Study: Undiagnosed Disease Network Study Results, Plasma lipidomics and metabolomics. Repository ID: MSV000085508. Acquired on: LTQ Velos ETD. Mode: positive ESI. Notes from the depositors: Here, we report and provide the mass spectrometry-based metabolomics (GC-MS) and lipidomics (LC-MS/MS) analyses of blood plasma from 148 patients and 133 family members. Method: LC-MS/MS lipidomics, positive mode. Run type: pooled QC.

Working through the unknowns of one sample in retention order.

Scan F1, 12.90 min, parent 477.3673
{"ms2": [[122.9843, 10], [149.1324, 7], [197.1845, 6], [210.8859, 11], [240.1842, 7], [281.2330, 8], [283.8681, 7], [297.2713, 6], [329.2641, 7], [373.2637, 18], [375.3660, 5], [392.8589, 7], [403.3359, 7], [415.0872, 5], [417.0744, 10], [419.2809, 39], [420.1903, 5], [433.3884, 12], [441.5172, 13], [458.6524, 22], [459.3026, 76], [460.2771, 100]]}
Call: Best ion formula, uncertain: C28H49N2O4+. A better scan would help confirm this. Much of the strong signal is not assigned to this ion.

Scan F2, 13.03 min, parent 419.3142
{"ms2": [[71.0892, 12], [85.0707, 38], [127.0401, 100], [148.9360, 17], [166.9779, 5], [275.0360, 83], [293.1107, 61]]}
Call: The ion is C26H43O4+. A better scan would help confirm this. Much of the strong signal is not assigned to this ion.

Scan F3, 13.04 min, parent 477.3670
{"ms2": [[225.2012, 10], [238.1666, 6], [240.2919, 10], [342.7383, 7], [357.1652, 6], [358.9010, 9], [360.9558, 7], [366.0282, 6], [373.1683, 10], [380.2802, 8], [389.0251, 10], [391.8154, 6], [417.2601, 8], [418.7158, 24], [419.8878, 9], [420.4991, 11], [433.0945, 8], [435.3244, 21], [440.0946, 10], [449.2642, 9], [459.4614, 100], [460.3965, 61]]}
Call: Best ion formula, uncertain: C28H49N2O4+. A better scan would help confirm this. Much of the strong signal is not assigned to this ion.

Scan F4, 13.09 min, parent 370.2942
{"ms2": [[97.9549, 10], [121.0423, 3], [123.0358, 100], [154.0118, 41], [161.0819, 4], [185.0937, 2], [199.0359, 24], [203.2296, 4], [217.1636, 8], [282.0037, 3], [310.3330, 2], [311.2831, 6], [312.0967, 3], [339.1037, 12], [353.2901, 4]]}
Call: Best ion formula, uncertain: C21H40NO4+. A better scan would help confirm this. Much of the strong signal is not assigned to this ion.

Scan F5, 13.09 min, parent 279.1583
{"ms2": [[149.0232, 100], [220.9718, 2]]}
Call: Ion C16H23O4+, likely [M+H]+ of C16H22O4; structure open. Likely class: Benzene and substituted derivatives. (p = 0.79).
Peak formulas, by exact mass: 149.0232 C8H5O3+
Ranked candidates for C16H22O4 [M+H]+: Dibutyl phthalate, CCCCOC(=O)c1ccccc1C(=O)OCCCC 27%; Diisobutyl phthalate, CC(C)COC(=O)c1ccccc1C(=O)OCC(C)C 8%; Octyl hydrogen phthalate, CCCCCCCCOC(=O)c1ccccc1C(=O)O 7%; something else 58%

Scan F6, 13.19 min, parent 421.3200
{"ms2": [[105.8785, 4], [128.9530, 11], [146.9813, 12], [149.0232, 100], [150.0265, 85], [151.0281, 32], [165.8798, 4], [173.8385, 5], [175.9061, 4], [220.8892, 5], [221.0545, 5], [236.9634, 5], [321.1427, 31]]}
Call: Best ion formula, uncertain: C26H43O4+. The selected precursor is its M+2 isotope peak.

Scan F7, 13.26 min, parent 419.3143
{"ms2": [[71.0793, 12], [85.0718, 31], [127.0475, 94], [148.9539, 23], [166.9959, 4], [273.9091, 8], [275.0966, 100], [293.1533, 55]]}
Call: The ion is C26H43O4+. A better scan would help confirm this. Much of the strong signal is not assigned to this ion.

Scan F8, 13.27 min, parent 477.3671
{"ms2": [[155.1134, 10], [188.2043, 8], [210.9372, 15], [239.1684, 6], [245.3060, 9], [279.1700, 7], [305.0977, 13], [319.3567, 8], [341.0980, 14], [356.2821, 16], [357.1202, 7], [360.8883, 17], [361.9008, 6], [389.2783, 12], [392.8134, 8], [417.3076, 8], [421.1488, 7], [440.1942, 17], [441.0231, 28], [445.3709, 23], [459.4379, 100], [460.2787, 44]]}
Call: Best ion formula, uncertain: C28H49N2O4+. A better scan would help confirm this. Much of the strong signal is not assigned to this ion.

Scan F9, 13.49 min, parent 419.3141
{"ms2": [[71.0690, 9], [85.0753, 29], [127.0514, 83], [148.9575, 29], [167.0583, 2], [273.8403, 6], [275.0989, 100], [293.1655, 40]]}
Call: The ion is C26H43O4+. A better scan would help confirm this. Much of the strong signal is not assigned to this ion.

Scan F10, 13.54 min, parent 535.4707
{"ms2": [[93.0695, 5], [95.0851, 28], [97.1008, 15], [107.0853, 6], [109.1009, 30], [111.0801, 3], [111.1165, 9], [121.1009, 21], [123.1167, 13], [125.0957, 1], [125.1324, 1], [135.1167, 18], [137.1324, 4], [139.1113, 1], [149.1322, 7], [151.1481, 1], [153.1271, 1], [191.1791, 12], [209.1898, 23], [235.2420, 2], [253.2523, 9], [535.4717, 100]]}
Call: Best ion formula, uncertain: C34H63O4+.
Peak formulas, by exact mass: 535.4717 precursor; 253.2523 C17H33O+; 235.2420 C17H31+; 209.1898 C14H25O+; 191.1791 C14H23+; 151.1481 C11H19+; 149.1322 C11H17+; 139.1113 C9H15O+; 137.1324 C10H17+; 135.1167 C10H15+; 125.1324 C9H17+; 125.0957 C8H13O+; 123.1167 C9H15+; 121.1009 C9H13+; 111.1165 C8H15+; 111.0801 C7H11O+; 109.1009 C8H13+; 107.0853 C8H11+; 97.1008 C7H13+; 95.0851 C7H11+; 93.0695 C7H9+

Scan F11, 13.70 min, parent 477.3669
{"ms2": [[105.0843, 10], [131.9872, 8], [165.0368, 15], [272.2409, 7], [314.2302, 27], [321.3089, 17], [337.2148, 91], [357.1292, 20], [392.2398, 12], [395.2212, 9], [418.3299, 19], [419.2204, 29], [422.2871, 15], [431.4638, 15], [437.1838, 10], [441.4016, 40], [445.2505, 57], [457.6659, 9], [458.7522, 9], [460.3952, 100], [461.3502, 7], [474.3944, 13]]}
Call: Best ion formula, uncertain: C28H49N2O4+. A better scan would help confirm this. Much of the strong signal is not assigned to this ion.

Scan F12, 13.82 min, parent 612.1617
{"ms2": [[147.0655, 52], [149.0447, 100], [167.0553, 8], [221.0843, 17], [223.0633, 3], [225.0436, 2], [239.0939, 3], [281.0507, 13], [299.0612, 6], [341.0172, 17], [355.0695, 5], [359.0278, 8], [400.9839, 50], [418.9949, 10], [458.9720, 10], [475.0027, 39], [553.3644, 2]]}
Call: Reads as siloxane background ion. (p = 0.95)

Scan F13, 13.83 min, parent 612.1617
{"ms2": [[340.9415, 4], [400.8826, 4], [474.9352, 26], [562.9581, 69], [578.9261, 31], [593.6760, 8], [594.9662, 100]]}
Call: Reads as siloxane background ion. A better scan would help confirm this. (p = 0.93)

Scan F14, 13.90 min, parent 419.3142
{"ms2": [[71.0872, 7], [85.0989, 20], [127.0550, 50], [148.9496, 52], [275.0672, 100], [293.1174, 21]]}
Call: The ion is C26H43O4+. A better scan would help confirm this. Much of the strong signal is not assigned to this ion.

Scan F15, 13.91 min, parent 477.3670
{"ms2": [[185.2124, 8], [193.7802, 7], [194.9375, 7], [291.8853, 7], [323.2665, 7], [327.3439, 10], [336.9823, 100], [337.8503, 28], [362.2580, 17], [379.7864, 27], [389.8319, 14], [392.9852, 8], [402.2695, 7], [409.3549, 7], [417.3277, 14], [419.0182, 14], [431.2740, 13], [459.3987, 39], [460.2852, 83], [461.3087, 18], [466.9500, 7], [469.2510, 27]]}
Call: Best ion formula, uncertain: C28H49N2O4+. A better scan would help confirm this. Much of the strong signal is not assigned to this ion.

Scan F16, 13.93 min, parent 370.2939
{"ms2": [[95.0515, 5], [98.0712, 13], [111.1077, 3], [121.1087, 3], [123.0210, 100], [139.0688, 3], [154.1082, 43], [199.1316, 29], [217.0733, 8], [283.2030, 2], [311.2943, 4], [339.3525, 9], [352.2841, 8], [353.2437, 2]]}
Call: Best ion formula, uncertain: C21H40NO4+. Much of the strong signal is not assigned to this ion.

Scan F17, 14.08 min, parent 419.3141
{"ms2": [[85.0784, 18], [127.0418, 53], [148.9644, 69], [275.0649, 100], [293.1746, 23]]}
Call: Best ion formula, uncertain: C26H43O4+. A better scan would help confirm this. Much of the strong signal is not assigned to this ion.

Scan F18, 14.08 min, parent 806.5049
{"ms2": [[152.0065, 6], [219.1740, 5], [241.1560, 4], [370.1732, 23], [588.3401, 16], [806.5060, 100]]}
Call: [M+Na]+ of C48H69N3O6; a weak lead is CC(C)Cc1cc(Cn2c(=O)n(Cc3cc(CC(C)C)c(O)c(C(C)(C)C)c3)c(=O)n(Cc3cc(CC(C)C)c(O)c(C(C)(C)C)c3)c2=O)cc(C(C)(C)C)c1O or something close to it. Likely class: Benzene and substituted derivatives. (p = 0.51).
Peak formulas, by exact mass: 806.5060 precursor; 370.1732 C18H25N3NaO4+; 241.1560 C15H22NaO+; 219.1740 C15H23O+; 152.0065 C3H3N3NaO3+
Ranked candidates for C48H69N3O6 [M+Na]+: Irganox 3114, CC(C)(C)c1cc(Cn2c(=O)n(Cc3cc(C(C)(C)C)c(O)c(C(C)(C)C)c3)c(=O)n(Cc3cc(C(C)(C)C)c(O)c(C(C)(C)C)c3)c2=O)cc(C(C)(C)C)c1O 30%; CC(C)Cc1cc(Cn2c(=O)n(Cc3cc(CC(C)C)c(O)c(C(C)(C)C)c3)c(=O)n(Cc3cc(CC(C)C)c(O)c(C(C)(C)C)c3)c2=O)cc(C(C)(C)C)c1O 3%; something else 67%

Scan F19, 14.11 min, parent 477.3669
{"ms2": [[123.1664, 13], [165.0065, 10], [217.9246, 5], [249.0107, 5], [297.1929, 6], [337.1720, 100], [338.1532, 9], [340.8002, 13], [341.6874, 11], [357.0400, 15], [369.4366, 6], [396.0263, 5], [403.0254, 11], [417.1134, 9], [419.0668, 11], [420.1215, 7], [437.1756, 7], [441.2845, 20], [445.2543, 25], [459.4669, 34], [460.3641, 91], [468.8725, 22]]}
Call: Best ion formula, uncertain: C28H49N2O4+. A better scan would help confirm this. Much of the strong signal is not assigned to this ion.

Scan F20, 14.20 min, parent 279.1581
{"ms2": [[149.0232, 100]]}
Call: Ion C16H23O4+, likely [M+H]+ of C16H22O4; structure open. Likely class: Benzene and substituted derivatives. (p = 0.77).
Peak formulas, by exact mass: 149.0232 C8H5O3+
Ranked candidates for C16H22O4 [M+H]+: Dibutyl phthalate, CCCCOC(=O)c1ccccc1C(=O)OCCCC 27%; Diisobutyl phthalate, CC(C)COC(=O)c1ccccc1C(=O)OCC(C)C 8%; Octyl hydrogen phthalate, CCCCCCCCOC(=O)c1ccccc1C(=O)O 7%; something else 58%

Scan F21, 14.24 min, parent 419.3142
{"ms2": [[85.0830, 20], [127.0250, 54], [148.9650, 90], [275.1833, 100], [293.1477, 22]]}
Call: Best ion formula, uncertain: C26H43O4+. A better scan would help confirm this. Much of the strong signal is not assigned to this ion.

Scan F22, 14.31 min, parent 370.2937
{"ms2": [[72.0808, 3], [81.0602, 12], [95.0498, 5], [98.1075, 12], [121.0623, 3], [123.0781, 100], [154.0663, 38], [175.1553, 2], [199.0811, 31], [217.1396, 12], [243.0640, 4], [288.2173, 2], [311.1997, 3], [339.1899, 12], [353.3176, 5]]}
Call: Best ion formula, uncertain: C21H40NO4+. Much of the strong signal is not assigned to this ion.
